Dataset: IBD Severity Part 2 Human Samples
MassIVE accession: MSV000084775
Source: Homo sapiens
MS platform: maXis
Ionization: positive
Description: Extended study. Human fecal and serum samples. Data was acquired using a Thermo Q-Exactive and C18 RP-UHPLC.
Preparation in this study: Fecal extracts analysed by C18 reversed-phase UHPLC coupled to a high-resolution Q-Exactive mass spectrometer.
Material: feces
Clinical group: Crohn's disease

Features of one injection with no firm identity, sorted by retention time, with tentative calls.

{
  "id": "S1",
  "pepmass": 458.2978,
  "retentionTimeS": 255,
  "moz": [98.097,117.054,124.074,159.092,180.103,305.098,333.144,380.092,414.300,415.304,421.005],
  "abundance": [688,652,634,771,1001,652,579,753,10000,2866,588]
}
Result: Ion formula probably C27H40NO5+. (p = 0.87).
Peaks:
  414.300 C26H40NO3+
  180.103 C10H14NO2+
  124.074 C7H10NO+
  117.054 C5H9O3+
  98.097 C6H12N+

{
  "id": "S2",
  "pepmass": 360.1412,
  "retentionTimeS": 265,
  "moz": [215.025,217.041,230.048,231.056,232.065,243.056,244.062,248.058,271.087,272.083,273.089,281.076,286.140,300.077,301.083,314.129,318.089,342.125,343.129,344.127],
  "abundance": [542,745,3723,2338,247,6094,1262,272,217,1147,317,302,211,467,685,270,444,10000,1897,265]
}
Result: Tentatively O=CN1CCN(c2cc3c(cc2F)c(=O)c(C(=O)O)cn3C2CC2)CC1 or a related isomer (C18H18FN3O4, [M+H]+). Likely class: Quinolines and derivatives. This scan alone may not settle the call. (p = 0.51).
Possible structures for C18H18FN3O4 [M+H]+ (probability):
  O=CN1CCN(c2cc3c(cc2F)c(=O)c(C(=O)O)cn3C2CC2)CC1 (0.22)
  CN1CCN(c2cc3c(cc2F)c(=O)c(C(=O)O)cn3C2CC2)CC1=O (0.19)
  O=C1CCN(c2cc3c(cc2F)c(=O)c(C(=O)O)cn3C2CC2)CCN1 (0.07)
  not listed (0.52)
Peaks:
  342.125 C18H17FN3O3+
  318.089 C15H13FN3O4+
  301.083 C17H14FO4+
  300.077 C15H11FN3O3+

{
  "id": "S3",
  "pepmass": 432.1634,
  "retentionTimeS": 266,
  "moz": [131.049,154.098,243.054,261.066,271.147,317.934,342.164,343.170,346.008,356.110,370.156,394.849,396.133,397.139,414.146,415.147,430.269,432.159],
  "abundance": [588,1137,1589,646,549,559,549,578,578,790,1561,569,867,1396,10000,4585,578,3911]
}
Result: [M+H]+ of C21H22FN3O6; best candidate, uncertain: O=C(O)CCC(=O)N1CCN(c2cc3c(cc2F)c(=O)c(C(=O)O)cn3C2CC2)CC1. Likely class: Quinolines and derivatives. (p = 0.65).
Possible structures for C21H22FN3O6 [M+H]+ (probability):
  O=C(O)CCC(=O)N1CCN(c2cc3c(cc2F)c(=O)c(C(=O)O)cn3C2CC2)CC1 (0.65)
  not listed (0.35)
Peaks:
  432.159 C21H23FN3O6+ (precursor)
  414.146 C21H21FN3O5+
  397.139 C21H21N2O6+
  396.133 C21H19FN3O4+
  370.156 C20H21FN3O3+
  356.110 C19H18NO6+
  261.066 C13H10FN2O3+
  243.054 C13H8FN2O2+

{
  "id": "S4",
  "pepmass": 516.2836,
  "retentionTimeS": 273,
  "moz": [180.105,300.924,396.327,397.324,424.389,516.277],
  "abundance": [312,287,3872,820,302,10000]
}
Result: Ion formula probably C27H43NNaO5S+. This ion alone may not settle the call.

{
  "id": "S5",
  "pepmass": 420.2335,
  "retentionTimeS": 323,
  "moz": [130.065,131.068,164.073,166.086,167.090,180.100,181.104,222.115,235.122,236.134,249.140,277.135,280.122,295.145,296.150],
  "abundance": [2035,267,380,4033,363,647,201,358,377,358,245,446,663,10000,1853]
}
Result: Ion formula probably C25H30N3O3+. (p = 0.61).
Peaks:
  277.135 C18H17N2O+
  180.100 C10H14NO2+
  166.086 C9H12NO2+
  130.065 C9H8N+

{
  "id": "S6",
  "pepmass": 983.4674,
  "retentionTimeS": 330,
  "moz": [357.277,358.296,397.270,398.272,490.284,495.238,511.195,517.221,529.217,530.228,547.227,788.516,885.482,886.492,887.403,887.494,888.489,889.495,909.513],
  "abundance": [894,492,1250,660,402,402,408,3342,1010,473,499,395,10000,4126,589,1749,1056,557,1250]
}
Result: Ion formula probably C48H80KO14S2+. This ion alone may not settle the call. (p = 0.87)

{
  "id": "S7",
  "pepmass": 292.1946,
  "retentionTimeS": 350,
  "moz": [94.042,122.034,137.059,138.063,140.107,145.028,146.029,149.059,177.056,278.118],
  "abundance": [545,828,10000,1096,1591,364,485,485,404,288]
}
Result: C17H26NO3+; most likely C17H25NO3 as [M+H]+. No structure assigned. (p = 0.87).
Possible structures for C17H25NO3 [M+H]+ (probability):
  CCCCCCCNC(=O)C=Cc1ccc(O)c(OC)c1 (in silico) (0.14)
  N-[(4-hydroxy-3-methoxyphenyl)methyl]non-6-enamide, CCC=CCCCCC(=O)NCc1ccc(O)c(OC)c1 (0.04)
  not listed (0.82)
Peaks:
  149.059 C9H9O2+
  140.107 C8H14NO+
  137.059 C8H9O2+

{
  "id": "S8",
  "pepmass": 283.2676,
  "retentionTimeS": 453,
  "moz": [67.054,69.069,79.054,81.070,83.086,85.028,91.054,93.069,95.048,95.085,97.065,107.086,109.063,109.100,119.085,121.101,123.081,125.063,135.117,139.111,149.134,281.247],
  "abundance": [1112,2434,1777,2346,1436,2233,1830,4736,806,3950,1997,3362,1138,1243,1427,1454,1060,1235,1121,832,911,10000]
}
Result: Ion formula probably C18H35O2+. This scan alone may not settle the call. (p = 0.82).
Peaks:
  149.134 C11H17+
  139.111 C9H15O+
  135.117 C10H15+
  123.081 C8H11O+
  121.101 C9H13+
  119.085 C9H11+
  109.100 C8H13+
  109.063 C7H9O+
  107.086 C8H11+
  97.065 C6H9O+
  95.085 C7H11+
  95.048 C6H7O+
  93.069 C7H9+
  91.054 C7H7+
  85.028 C4H5O2+
  83.086 C6H11+
  81.070 C6H9+
  79.054 C6H7+
  69.069 C5H9+
  67.054 C5H7+

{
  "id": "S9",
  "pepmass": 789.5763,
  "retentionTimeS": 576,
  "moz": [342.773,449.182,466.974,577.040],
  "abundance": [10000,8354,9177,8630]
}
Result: Ion formula probably C48H78NaO7+. This ion alone may not settle the call.
